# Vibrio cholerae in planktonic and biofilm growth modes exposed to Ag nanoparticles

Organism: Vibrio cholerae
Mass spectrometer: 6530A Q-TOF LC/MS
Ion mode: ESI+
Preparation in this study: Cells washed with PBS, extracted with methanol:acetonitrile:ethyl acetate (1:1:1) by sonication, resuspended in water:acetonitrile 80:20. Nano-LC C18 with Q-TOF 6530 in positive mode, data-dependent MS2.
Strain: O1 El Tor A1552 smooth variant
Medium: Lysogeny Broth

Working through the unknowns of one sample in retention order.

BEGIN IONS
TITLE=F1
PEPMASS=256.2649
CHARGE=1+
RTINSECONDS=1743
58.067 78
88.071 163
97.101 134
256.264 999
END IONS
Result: Ion formula probably C16H34NO+.

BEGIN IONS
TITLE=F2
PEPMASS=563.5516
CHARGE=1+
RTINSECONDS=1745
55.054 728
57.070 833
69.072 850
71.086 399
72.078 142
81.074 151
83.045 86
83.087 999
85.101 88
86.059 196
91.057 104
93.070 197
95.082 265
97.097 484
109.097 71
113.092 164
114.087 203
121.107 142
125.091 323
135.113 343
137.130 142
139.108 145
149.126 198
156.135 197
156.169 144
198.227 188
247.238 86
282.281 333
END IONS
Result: Ion formula probably C36H71N2O2+. A better scan would help confirm this. Much of the strong signal is not assigned to this ion.

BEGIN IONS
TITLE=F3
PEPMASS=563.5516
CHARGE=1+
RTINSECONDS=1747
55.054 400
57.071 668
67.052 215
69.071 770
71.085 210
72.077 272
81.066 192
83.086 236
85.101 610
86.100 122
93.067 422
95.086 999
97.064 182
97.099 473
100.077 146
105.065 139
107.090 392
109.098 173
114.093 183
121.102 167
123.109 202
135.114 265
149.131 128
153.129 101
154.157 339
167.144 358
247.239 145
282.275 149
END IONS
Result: Ion formula C36H71N2O2+; adduct and structure open. A better scan would help confirm this. Confidence 0.98.
Annotated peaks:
  167.144: C11H19O+
  149.131: C11H17+
  121.102: C9H13+
  105.065: C3H9N2O2+
  100.077: C5H10NO+
  97.064: C6H9O+
  95.086: C7H11+
  93.067: C2H9N2O2+
  85.101: C6H13+
  83.086: C6H11+
  71.085: C5H11+
  57.071: C4H9+
  55.054: C4H7+

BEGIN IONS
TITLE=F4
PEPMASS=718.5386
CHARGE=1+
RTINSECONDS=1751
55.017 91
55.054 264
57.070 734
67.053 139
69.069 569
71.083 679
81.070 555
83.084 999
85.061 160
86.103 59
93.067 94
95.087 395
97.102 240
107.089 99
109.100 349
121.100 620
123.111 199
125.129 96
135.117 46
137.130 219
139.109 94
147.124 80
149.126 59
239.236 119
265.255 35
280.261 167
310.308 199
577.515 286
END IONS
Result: Ion formula C39H77NO8P+; adduct and structure open. Likely class: Glycerophospholipids. Confidence 0.99.
Annotated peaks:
  577.515: C37H69O4+
  310.308: C20H40NO+
  280.261: C18H34NO+
  239.236: C16H31O+
  135.117: C10H15+
  121.100: C9H13+
  109.100: C8H13+
  97.102: C7H13+
  81.070: C6H9+
  69.069: C5H9+
  67.053: C5H7+
  57.070: C4H9+
  55.054: C4H7+
  55.017: C3H3O+

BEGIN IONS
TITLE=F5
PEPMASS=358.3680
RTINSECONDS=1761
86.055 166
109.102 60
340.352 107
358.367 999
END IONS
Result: Ion formula C22H48NO2+; adduct and structure open. A better scan would help confirm this.

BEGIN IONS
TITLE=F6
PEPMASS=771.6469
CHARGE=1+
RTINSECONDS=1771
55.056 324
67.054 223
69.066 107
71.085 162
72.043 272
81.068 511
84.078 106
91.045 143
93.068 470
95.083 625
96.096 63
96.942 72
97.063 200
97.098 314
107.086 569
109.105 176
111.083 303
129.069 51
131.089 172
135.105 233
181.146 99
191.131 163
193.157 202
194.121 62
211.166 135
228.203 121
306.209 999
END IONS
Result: Tentatively the lipid HexCer 38:2;O2 (C44H83NO8, [M+NH4]+). Confidence 0.56.
Annotated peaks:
  193.157: C13H21O+
  129.069: C10H9+
  107.086: C8H11+
  93.068: C7H9+
  71.085: C5H11+
  67.054: C5H7+
  55.056: C4H7+

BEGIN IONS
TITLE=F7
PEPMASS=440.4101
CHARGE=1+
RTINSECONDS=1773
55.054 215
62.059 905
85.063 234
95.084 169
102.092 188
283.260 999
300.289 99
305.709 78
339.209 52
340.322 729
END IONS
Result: Likely formula C27H53NO3 ([M+H]+, ion C27H54NO3+). Confidence 0.95.
Annotated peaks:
  340.322: C21H42NO2+
  300.289: C18H38NO2+
  102.092: C5H12NO+
  95.084: C7H11+
  85.063: C5H9O+
  62.059: C2H8NO+
  55.054: C4H7+
Candidates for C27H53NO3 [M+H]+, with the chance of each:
  0.20 CCCCCCCCCCCCCCCC(=O)OCCN1C(C)(C)CC(O)CC1(C)C (in silico)
  0.80 other

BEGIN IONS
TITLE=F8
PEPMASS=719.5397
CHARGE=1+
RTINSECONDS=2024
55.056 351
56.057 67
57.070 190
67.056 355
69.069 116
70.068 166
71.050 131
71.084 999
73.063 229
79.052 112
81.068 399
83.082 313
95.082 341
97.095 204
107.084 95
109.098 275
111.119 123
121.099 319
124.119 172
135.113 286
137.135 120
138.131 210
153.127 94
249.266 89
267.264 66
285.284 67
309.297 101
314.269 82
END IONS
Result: Ion formula probably C38H76N2O8P+.

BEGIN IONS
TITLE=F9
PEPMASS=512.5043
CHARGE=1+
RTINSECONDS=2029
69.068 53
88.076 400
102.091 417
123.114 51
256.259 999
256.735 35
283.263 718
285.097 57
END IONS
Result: Ion formula C32H66NO3+; adduct and structure open. Confidence 0.99.
Annotated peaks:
  283.263: C18H35O2+
  102.091: C5H12NO+
  88.076: C4H10NO+
